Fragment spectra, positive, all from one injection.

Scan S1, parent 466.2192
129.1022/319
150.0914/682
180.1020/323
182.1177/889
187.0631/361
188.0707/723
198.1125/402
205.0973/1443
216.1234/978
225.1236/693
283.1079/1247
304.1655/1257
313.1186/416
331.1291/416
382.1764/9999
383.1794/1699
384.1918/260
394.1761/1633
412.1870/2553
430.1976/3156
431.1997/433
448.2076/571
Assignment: C22H32N3O8+; most likely C22H31N3O8 as [M+H]+. No structure assigned. RT = 2.1 min.
Annotated peaks: m/z 150.0914 C9H12NO+ | m/z 182.1177 C10H16NO2+ | m/z 188.0707 C11H10NO2+ | m/z 198.1125 C10H16NO3+ | m/z 205.0973 C11H13N2O2+ | m/z 216.1234 C10H18NO4+ | m/z 225.1236 C11H17N2O3+ | m/z 304.1655 C16H22N3O3+ | m/z 331.1291 C17H19N2O5+ | m/z 382.1764 C21H24N3O4+ loss of CH8O4 | m/z 394.1761 C22H24N3O4+ loss of H8O4 | m/z 412.1870 C22H26N3O5+ loss of 3 H2O | m/z 430.1976 C22H28N3O6+ loss of 2 H2O | m/z 448.2076 C22H30N3O7+ loss of H2O

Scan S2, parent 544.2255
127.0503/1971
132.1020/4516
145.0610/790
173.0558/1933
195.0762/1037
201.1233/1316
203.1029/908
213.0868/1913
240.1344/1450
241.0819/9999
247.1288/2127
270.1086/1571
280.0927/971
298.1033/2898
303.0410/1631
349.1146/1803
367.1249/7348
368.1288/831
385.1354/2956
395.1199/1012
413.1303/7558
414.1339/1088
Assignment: Small ions: 173.0558 C6H9N2O4+, 145.0610 C5H9N2O3+, 132.1020 C6H14NO2+, 127.0503 C5H7N2O2+. Ranked ion formulas (unconfirmed): C22H34N5O11+ 0.24. RT = 2.1 min

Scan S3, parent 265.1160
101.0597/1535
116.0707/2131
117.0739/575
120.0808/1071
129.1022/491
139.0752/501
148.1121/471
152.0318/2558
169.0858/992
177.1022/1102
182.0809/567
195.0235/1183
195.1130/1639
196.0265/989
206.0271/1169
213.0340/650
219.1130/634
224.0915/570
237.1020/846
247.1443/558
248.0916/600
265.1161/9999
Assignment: C11H18N2NaO4+; most likely C11H18N2O4 as [M+Na]+. No structure assigned. A better scan would help confirm this. RT = 2.1 min.
Annotated peaks: m/z 101.0597 C5H9O2+ | m/z 116.0707 C5H10NO2+ | m/z 120.0808 C8H10N+ | m/z 129.1022 C6H13N2O+ | m/z 139.0752 C8H11O2+ | m/z 148.1121 C10H14N+ | m/z 152.0318 C5H7NNaO3+ | m/z 169.0858 C9H13O3+ loss of C2H5N2NaO | m/z 177.1022 C10H13N2O+ loss of CH5NaO3 | m/z 182.0809 C9H12NO3+ loss of C2H6NNaO | m/z 195.1130 C10H15N2O2+ loss of CH3NaO2 | m/z 224.0915 C11H14NO4+ loss of H4NNa | m/z 265.1161 precursor

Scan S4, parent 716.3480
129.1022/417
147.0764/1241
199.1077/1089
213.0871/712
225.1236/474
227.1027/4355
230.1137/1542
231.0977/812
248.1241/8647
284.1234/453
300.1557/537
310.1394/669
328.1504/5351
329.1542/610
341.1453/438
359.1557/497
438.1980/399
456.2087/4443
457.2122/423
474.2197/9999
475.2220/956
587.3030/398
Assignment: Best ion formula, uncertain: C30H50N7O13+. RT = 2.2 min.
Annotated peaks: m/z 129.1022 C6H13N2O+ | m/z 147.0764 C5H11N2O3+ | m/z 199.1077 C9H15N2O3+ | m/z 213.0871 C9H13N2O4+ | m/z 225.1236 C11H17N2O3+ | m/z 227.1027 C10H15N2O4+ | m/z 284.1234 C12H18N3O5+

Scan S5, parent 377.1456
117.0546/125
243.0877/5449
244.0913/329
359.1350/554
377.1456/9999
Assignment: Likely Riboflavin, Cc1cc2nc3c(=O)[nH]c(=O)nc-3n(CC(O)C(O)C(O)CO)c2cc1C (C17H20N4O6, [M+H]+). Class: Pteridines and derivatives. RT = 2.2 min.
Structure candidates for C17H20N4O6 [M+H]+, most likely first: Riboflavin, Cc1cc2nc3c(=O)[nH]c(=O)nc-3n(CC(O)C(O)C(O)CO)c2cc1C 90% | something else 10%
Annotated peaks: m/z 359.1350 C17H19N4O5+ loss of H2O | m/z 377.1456 precursor

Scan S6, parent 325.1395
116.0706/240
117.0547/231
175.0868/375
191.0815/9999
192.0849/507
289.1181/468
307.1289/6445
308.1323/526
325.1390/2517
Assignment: Likely Quinoxalinedione + 2Methyl +, Cc1cc2[nH]c(=O)c(=O)n(CC(O)C(O)C(O)CO)c2cc1C (C15H20N2O6, [M+H]+). Class: Diazanaphthalenes. RT = 2.2 min.
Structure candidates for C15H20N2O6 [M+H]+, most likely first: Quinoxalinedione + 2Methyl +, Cc1cc2[nH]c(=O)c(=O)n(CC(O)C(O)C(O)CO)c2cc1C 81% | something else 19%
Annotated peaks: m/z 191.0815 C10H11N2O2+ from *n1c(=O)c(=O)[nH]c2cc(C)c(C)cc21 | m/z 289.1181 C15H17N2O4+ loss of 2 H2O | m/z 307.1289 C15H19N2O5+ loss of H2O | m/z 325.1390 precursor

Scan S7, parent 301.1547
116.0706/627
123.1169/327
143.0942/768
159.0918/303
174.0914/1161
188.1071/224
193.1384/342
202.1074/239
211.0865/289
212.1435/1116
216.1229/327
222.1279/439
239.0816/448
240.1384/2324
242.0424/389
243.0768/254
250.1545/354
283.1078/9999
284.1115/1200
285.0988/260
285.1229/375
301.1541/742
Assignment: Ion formula C17H21N2O3+; adduct and structure open. This ion alone may not settle the call. Some main peaks are unassigned, so the spectrum may be mixed. RT = 2.3 min

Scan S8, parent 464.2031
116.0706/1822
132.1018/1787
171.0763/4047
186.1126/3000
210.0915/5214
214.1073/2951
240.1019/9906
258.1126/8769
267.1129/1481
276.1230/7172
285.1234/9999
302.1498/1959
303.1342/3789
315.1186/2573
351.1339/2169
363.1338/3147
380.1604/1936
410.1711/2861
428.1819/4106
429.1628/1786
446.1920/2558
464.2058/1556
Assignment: C22H30N3O8+; most likely C22H29N3O8 as [M+H]+. No structure assigned. RT = 2.3 min.
Annotated peaks: m/z 116.0706 C5H10NO2+ | m/z 132.1018 C6H14NO2+ | m/z 171.0763 C7H11N2O3+ | m/z 186.1126 C9H16NO3+ | m/z 210.0915 C14H12NO+ | m/z 214.1073 C10H16NO4+ | m/z 240.1019 C15H14NO2+ | m/z 258.1126 C15H16NO3+ | m/z 267.1129 C16H15N2O2+ | m/z 276.1230 C15H18NO4+ | m/z 285.1234 C16H17N2O3+ | m/z 302.1498 C16H20N3O3+ | m/z 303.1342 C16H19N2O4+ | m/z 315.1186 C13H19N2O7+ | m/z 351.1339 C20H19N2O4+ | m/z 363.1338 C21H19N2O4+ | m/z 380.1604 C21H22N3O4+ loss of CH8O4 | m/z 410.1711 C22H24N3O5+ loss of 3 H2O | m/z 428.1819 C22H26N3O6+ loss of 2 H2O | m/z 446.1920 C22H28N3O7+ loss of H2O | m/z 464.2058 precursor

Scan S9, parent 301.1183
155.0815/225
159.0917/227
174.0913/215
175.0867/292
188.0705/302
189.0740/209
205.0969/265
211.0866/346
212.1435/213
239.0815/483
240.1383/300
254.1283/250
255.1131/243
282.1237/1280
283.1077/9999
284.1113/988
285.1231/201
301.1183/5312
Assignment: [M+H]+ of C16H16N2O4; best candidate, uncertain: 3,4,5-trihydroxy-1-(9H-pyrido[3,4-b]indol-1-yl)pentan-1-one, O=C(CC(O)C(O)CO)c1nccc2c1[nH]c1ccccc12. RT = 2.3 min.
Structure candidates for C16H16N2O4 [M+H]+, most likely first: 3,4,5-trihydroxy-1-(9H-pyrido[3,4-b]indol-1-yl)pentan-1-one, O=C(CC(O)C(O)CO)c1nccc2c1[nH]c1ccccc12 63% | 3,4,5-trihydroxy-2-(9H-pyrido[3,4-b]indol-1-yl)pentanal, O=CC(c1nccc2c1[nH]c1ccccc12)C(O)C(O)CO 8% | something else 29%
Annotated peaks: m/z 239.0815 C14H11N2O2+ loss of C2H6O2 | m/z 283.1077 C16H15N2O3+ loss of H2O | m/z 301.1183 precursor

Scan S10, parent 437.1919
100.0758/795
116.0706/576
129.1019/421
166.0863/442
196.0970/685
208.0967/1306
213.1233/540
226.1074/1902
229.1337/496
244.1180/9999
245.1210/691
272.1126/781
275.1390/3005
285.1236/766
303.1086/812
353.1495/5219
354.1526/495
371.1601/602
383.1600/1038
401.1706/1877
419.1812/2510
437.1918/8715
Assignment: Best ion formula, uncertain: C21H29N2O8+. Class: Carboxylic acids and derivatives. RT = 2.4 min.
Annotated peaks: m/z 100.0758 C5H10NO+ | m/z 116.0706 C5H10NO2+ | m/z 129.1019 C6H13N2O+ | m/z 166.0863 C9H12NO2+ | m/z 196.0970 C10H14NO3+ | m/z 208.0967 C11H14NO3+ | m/z 213.1233 C10H17N2O3+ | m/z 226.1074 C11H16NO4+ | m/z 229.1337 C14H17N2O+ | m/z 244.1180 C11H18NO5+ | m/z 272.1126 C12H18NO6+ | m/z 275.1390 C15H19N2O3+ | m/z 285.1236 C16H17N2O3+ | m/z 303.1086 C13H19O8+ | m/z 353.1495 C20H21N2O4+ loss of CH8O4 | m/z 371.1601 C20H23N2O5+ loss of CH6O3 | m/z 383.1600 C21H23N2O5+ loss of 3 H2O | m/z 401.1706 C21H25N2O6+ loss of 2 H2O | m/z 419.1812 C21H27N2O7+ loss of H2O | m/z 437.1918 precursor

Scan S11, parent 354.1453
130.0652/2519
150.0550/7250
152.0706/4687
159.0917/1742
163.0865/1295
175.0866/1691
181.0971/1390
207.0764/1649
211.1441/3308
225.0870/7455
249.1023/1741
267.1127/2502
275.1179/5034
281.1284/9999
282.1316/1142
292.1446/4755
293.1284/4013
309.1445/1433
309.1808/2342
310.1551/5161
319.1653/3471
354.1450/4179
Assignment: Tentatively Cc1ncc(CO)c(C2NC(C(=O)O)Cc3c2[nH]c2ccccc32)c1O or a related isomer (C19H19N3O4, [M+H]+). RT = 2.4 min.
Structure candidates for C19H19N3O4 [M+H]+, most likely first: Cc1ncc(CO)c(C2NC(C(=O)O)Cc3c2[nH]c2ccccc32)c1O 40% | Cc1ncc(CO)c(C=NC(Cc2c[nH]c3ccccc23)C(=O)O)c1O 5% | O=C(O)C1=CC(=CC=NC(Cc2c[nH]c3ccccc23)C(=O)O)CCN1 4% | something else 51%
Annotated peaks: m/z 130.0652 C9H8N+ | m/z 150.0550 C8H8NO2+ | m/z 152.0706 C8H10NO2+ | m/z 159.0917 C10H11N2+ | m/z 163.0865 C9H11N2O+ | m/z 175.0866 C10H11N2O+ | m/z 181.0971 C9H13N2O2+ | m/z 207.0764 C10H11N2O3+ | m/z 225.0870 C10H13N2O4+ | m/z 249.1023 C16H13N2O+ | m/z 267.1127 C16H15N2O2+ loss of C3H5NO2 | m/z 275.1179 C18H15N2O+ loss of CH5NO3 | m/z 281.1284 C17H17N2O2+ loss of C2H3NO2 | m/z 292.1446 C18H18N3O+ loss of CH2O3 | m/z 293.1284 C18H17N2O2+ loss of CH3NO2 | m/z 310.1551 C18H20N3O2+ loss of CO2 | m/z 354.1450 precursor

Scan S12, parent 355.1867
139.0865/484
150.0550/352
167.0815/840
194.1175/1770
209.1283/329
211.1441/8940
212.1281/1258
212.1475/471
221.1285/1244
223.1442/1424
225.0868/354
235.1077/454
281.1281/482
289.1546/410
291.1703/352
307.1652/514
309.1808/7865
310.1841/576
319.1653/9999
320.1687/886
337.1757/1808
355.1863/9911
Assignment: Tentatively CC(C)CC1C(=O)N2CCCC2C2(O)OC(C(=O)O)(C(C)C)C(=O)N12 or a related isomer (C17H26N2O6, [M+H]+). RT = 2.4 min.
Structure candidates for C17H26N2O6 [M+H]+, most likely first: CC(C)CC1C(=O)N2CCCC2C2(O)OC(C(=O)O)(C(C)C)C(=O)N12 27% | something else 73%
Annotated peaks: m/z 139.0865 C7H11N2O+ | m/z 167.0815 C8H11N2O2+ | m/z 194.1175 C11H16NO2+ | m/z 211.1441 C11H19N2O2+ | m/z 212.1281 C11H18NO3+ | m/z 221.1285 C12H17N2O2+ | m/z 223.1442 C12H19N2O2+ | m/z 235.1077 C12H15N2O3+ | m/z 289.1546 C16H21N2O3+ loss of CH6O3 | m/z 307.1652 C16H23N2O4+ loss of CH4O2 | m/z 309.1808 C16H25N2O4+ loss of CH2O2 | m/z 319.1653 C17H23N2O4+ loss of 2 H2O | m/z 337.1757 C17H25N2O5+ loss of H2O | m/z 355.1863 precursor

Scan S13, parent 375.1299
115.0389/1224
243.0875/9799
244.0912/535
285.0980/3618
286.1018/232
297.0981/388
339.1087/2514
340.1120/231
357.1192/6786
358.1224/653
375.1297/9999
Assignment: Best ion formula, uncertain: C17H19N4O6+. Class: Pteridines and derivatives. RT = 2.4 min.
Structure candidates for C17H18N4O6 [M+H]+, most likely first: Vitamin B2 aldehyde, Cc1cc2nc3c(=O)[nH]c(=O)nc-3n(CC(O)C(O)C(O)C=O)c2cc1C 33% | Cc1cc2nc3c(=O)[nH]c(=O)nc-3n(CC3OC(O)C(O)C3O)c2cc1C 13% | something else 54%
Annotated peaks: m/z 115.0389 C5H7O3+ | m/z 243.0875 C12H11N4O2+ | m/z 285.0980 C14H13N4O3+ loss of C3H6O3 | m/z 339.1087 C17H15N4O4+ loss of 2 H2O | m/z 357.1192 C17H17N4O5+ loss of H2O | m/z 375.1297 precursor

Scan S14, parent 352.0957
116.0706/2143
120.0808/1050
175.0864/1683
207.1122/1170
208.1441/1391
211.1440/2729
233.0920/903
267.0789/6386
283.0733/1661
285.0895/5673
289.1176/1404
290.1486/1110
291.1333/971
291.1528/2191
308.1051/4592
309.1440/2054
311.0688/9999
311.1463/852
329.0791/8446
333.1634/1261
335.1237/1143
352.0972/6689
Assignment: Losses from the precursor: CO2 to 308.1051. Small ions: 120.0808 C8H10N+, 116.0706 C5H10NO2+. RT = 2.4 min

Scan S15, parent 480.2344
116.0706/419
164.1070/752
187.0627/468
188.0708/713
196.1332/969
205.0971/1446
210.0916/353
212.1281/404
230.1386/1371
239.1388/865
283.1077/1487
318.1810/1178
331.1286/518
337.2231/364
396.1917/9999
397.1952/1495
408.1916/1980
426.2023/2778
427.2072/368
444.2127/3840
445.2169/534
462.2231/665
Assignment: Losses from the precursor: 2 H2O to 444.2127, 3 H2O to 426.2023, C6H10O5 to 318.1810. Ranked ion formulas (unconfirmed): C23H34N3O8+ 0.57. The first would be C23H33N3O8 as [M+H]+. Under C23H34N3O8+: peaks explained: 462.2231 C23H32N3O7+, 444.2127 C23H30N3O6+, 426.2023 C23H28N3O5+, 408.1916 C23H26N3O4+, 396.1917 C22H26N3O4+, 331.1286 C17H19N2O5+, 318.1810 C17H24N3O3+, 239.1388 C12H19N2O3+, 230.1386 C11H20NO4+, 212.1281 C11H18NO3+, 205.0971 C11H13N2O2+, 196.1332 C11H18NO2+, 188.0708 C11H10NO2+, 164.1070 C10H14NO+, 116.0706 C5H10NO2+. RT = 2.4 min

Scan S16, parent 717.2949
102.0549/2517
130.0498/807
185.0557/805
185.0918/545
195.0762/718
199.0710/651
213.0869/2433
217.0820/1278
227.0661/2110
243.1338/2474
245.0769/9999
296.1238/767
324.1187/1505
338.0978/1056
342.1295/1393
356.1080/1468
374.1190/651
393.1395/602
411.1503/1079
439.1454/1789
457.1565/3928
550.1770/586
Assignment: C29H45N6O15+; most likely C29H44N6O15 as [M+H]+. No structure assigned. RT = 2.5 min.
Annotated peaks: m/z 102.0549 C4H8NO2+ | m/z 130.0498 C5H8NO3+ | m/z 185.0557 C7H9N2O4+ | m/z 185.0918 C8H13N2O3+ | m/z 195.0762 C9H11N2O3+ | m/z 199.0710 C8H11N2O4+ | m/z 213.0869 C9H13N2O4+ | m/z 217.0820 C8H13N2O5+ | m/z 227.0661 C9H11N2O5+ | m/z 243.1338 C11H19N2O4+ | m/z 296.1238 C13H18N3O5+ | m/z 324.1187 C14H18N3O6+ | m/z 550.1770 C22H32NO15+

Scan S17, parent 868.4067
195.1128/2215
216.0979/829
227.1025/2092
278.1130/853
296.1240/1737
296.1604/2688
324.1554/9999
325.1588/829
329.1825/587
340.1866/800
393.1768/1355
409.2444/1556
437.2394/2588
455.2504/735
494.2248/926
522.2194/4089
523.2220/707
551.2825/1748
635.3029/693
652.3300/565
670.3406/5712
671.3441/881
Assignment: Best ion formula, uncertain: C37H58N9O15+. A better scan would help confirm this. RT = 2.5 min.
Annotated peaks: m/z 195.1128 C10H15N2O2+ | m/z 216.0979 C8H14N3O4+ | m/z 227.1025 C10H15N2O4+ | m/z 278.1130 C13H16N3O4+

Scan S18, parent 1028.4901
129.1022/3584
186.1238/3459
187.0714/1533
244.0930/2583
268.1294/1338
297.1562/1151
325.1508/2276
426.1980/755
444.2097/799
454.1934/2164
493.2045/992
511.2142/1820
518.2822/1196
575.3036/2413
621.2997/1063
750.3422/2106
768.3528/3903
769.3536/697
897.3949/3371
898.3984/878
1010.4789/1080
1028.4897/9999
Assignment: Losses from the precursor: H2O to 1010.4789. RT = 2.6 min

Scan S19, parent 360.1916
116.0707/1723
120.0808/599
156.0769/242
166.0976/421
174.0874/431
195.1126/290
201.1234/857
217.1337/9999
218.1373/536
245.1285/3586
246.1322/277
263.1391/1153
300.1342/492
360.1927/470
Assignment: Tentatively Pro-Phe-Pro, O=C(NC(Cc1ccccc1)C(=O)N1CCCC1C(=O)O)C1CCCN1 or a related isomer (C19H25N3O4, [M+H]+). Class: Polypeptides. RT = 2.6 min.
Structure candidates for C19H25N3O4 [M+H]+, most likely first: Pro-Phe-Pro, O=C(NC(Cc1ccccc1)C(=O)N1CCCC1C(=O)O)C1CCCN1 69% | Phe-Pro-Pro, NC(Cc1ccccc1)C(=O)N1CCCC1C(=O)N1CCCC1C(=O)O 7% | something else 24%
Annotated peaks: m/z 116.0707 C5H10NO2+ | m/z 120.0808 C8H10N+ | m/z 166.0976 C8H12N3O+ | m/z 174.0874 C6H12N3O3+ | m/z 201.1234 C9H17N2O3+ | m/z 217.1337 C13H17N2O+ | m/z 245.1285 C14H17N2O2+ | m/z 263.1391 C14H19N2O3+ loss of C5H7NO | m/z 300.1342 C16H18N3O3+ loss of C3H8O | m/z 360.1927 precursor

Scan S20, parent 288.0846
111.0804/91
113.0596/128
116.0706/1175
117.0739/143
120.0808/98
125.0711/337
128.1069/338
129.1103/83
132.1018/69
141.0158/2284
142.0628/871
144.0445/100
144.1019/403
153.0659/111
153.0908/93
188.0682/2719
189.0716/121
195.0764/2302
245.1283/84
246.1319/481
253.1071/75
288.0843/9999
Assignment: Likely N-succinyl-phenylalanine, O=C(O)CCC(=O)NC(Cc1ccccc1)C(=O)O (C13H15NO5, [M+Na]+). Class: Carboxylic acids and derivatives. RT = 2.7 min.
Structure candidates for C13H15NO5 [M+Na]+, most likely first: N-succinyl-phenylalanine, O=C(O)CCC(=O)NC(Cc1ccccc1)C(=O)O 72% | something else 28%
Annotated peaks: m/z 113.0596 C6H9O2+ | m/z 116.0706 C5H10NO2+ | m/z 141.0158 C4H6NaO4+ | m/z 142.0628 C8H9NNa+ | m/z 188.0682 C9H11NNaO2+ | m/z 288.0843 precursor

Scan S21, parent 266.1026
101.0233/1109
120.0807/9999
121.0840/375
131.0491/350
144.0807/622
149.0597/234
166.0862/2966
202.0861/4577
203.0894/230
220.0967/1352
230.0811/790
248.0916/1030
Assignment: Likely N-succinyl-phenylalanine, O=C(O)CCC(=O)NC(Cc1ccccc1)C(=O)O (C13H15NO5, [M+H]+). Class: Carboxylic acids and derivatives. RT = 2.7 min.
Structure candidates for C13H15NO5 [M+H]+, most likely first: N-succinyl-phenylalanine, O=C(O)CCC(=O)NC(Cc1ccccc1)C(=O)O 74% | something else 26%
Annotated peaks: m/z 101.0233 C4H5O3+ from *C(=O)CCC(=O)O | m/z 120.0807 C8H10N+ phenylalanine immonium | m/z 144.0807 C10H10N+ | m/z 166.0862 C9H12NO2+ from *NC(Cc1ccccc1)C(=O)O | m/z 202.0861 C12H12NO2+ loss of CH2O2 + H2O | m/z 220.0967 C12H14NO3+ loss of CH2O2 | m/z 230.0811 C13H12NO3+ loss of 2 H2O | m/z 248.0916 C13H14NO4+ loss of H2O

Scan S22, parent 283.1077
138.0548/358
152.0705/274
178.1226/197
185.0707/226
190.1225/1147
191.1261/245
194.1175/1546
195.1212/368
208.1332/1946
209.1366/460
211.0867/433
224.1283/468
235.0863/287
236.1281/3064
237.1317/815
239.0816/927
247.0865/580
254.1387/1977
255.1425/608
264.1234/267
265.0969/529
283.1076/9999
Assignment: C16H15N2O3+; most likely C16H14N2O3 as [M+H]+. No structure assigned. RT = 2.7 min

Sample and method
Sample origin: Streptomyces sp.
Instrument: Q Exactive
Sample metadata: method: C18 reversed phase, positive mode DDA, Q Exactive; extract: methanol; medium: ISP-2 agar; material: culture extract; time: 14 days
Data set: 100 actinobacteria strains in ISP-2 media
